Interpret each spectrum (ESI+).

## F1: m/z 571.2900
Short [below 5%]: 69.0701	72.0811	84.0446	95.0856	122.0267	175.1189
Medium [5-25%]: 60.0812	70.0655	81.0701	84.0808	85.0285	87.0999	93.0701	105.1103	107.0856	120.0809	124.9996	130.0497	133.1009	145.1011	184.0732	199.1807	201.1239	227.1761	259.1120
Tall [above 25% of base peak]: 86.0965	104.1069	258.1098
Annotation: Fragments with one fitting formula: 130.0497 C5H8NO3+, 104.1069 C5H14NO+, 86.0965 C5H12N+, 85.0285 C4H5O2+, 70.0655 C4H8N+. Commonly read as 104.1069 (choline), 85.0285 (the acylcarnitine marker), though other structures fit. RT = 3.3 min

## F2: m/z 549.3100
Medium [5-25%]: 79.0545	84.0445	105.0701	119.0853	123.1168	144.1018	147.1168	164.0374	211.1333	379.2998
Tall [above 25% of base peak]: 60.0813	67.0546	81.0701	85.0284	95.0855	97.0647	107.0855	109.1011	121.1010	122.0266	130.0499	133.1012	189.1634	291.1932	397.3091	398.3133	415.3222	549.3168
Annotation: Fragments with one fitting formula: 133.1012 C10H13+, 130.0499 C5H8NO3+, 109.1011 C8H13+, 85.0284 C4H5O2+, 81.0701 C6H9+. Commonly read as 85.0284 (the acylcarnitine marker), though other structures fit. RT = 3.7 min

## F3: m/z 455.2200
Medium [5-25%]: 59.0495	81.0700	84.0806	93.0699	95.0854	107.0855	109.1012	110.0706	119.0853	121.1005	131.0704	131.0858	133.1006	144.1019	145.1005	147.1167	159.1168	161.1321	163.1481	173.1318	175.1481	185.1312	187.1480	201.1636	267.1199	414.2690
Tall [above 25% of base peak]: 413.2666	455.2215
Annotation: Fragments with one fitting formula: 159.1168 C12H15+, 119.0853 C9H11+, 109.1012 C8H13+, 95.0854 C7H11+, 81.0700 C6H9+. RT = 3.8 min

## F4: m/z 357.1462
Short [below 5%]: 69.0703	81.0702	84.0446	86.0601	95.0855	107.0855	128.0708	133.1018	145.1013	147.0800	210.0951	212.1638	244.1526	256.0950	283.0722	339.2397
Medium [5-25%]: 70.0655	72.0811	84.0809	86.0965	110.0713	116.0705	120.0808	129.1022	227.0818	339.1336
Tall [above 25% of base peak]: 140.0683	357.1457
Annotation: Fragments with one fitting formula: 120.0808 C8H10N+, 116.0705 C5H10NO2+, 86.0965 C5H12N+, 84.0809 C5H10N+, 70.0655 C4H8N+. Commonly read as 120.0808 (phenylalanine immonium), 86.0965 (leucine or isoleucine immonium), 84.0809 (lysine or pipecolate immonium), though other structures fit. RT = 2.4 min

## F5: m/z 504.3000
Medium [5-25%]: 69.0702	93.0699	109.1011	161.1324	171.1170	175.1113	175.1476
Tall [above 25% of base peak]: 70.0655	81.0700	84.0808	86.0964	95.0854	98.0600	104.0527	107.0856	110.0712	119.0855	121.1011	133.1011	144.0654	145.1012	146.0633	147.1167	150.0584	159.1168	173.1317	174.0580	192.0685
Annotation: Best ion formula, uncertain: C25H46NO7S+. RT = 3.3 min

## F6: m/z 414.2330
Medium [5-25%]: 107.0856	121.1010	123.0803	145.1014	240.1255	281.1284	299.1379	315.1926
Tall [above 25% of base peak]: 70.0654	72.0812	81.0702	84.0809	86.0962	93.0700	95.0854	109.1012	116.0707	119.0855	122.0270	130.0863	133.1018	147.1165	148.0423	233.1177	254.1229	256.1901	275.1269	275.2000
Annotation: Formula candidates: C21H36NO5S+ (score 0.15, explains 95%). Fragments with one fitting formula: 86.0962 C5H12N+, 84.0809 C5H10N+, 81.0702 C6H9+, 72.0812 C4H10N+, 70.0654 C4H8N+. Commonly read as 86.0962 (leucine or isoleucine immonium), 84.0809 (lysine or pipecolate immonium), 70.0654 (proline immonium), though other structures fit. RT = 3.1 min

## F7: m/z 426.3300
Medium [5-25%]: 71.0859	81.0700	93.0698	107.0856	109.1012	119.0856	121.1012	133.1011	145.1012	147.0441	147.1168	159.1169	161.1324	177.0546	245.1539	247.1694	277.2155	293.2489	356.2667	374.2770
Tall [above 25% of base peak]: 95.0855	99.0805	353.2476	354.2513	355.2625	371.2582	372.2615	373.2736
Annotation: Fragments with one fitting formula: 161.1324 C12H17+, 159.1169 C12H15+, 107.0856 C8H11+, 95.0855 C7H11+, 81.0700 C6H9+. RT = 3.8 min

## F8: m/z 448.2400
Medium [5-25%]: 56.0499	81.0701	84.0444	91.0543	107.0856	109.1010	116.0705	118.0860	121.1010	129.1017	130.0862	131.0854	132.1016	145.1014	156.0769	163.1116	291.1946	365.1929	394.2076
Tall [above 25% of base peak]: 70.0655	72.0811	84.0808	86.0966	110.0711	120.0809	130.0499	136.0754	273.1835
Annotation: Fragments with one fitting formula: 120.0809 C8H10N+, 86.0966 C5H12N+, 84.0808 C5H10N+, 72.0811 C4H10N+, 70.0655 C4H8N+. Commonly read as 120.0809 (phenylalanine immonium), 86.0966 (leucine or isoleucine immonium), 84.0808 (lysine or pipecolate immonium), though other structures fit. RT = 2.6 min

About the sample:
Source: Mus musculus
MS platform: Q Exactive
Preparation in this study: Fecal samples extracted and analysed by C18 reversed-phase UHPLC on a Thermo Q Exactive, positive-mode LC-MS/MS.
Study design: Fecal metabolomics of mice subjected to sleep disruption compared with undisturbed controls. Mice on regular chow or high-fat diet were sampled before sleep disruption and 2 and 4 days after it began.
Sample: material: feces; time: before sleep disruption; medium: regular chow diet; method: C18 RP UHPLC, Q Exactive, positive mode; strain: C57BL/6N; latitude and longitude as deposited: 42.06 N, 87.67 W; treatment: sleep disruption
Data set: ONR MouseStudy
Tags: Sleep Disruption
Repository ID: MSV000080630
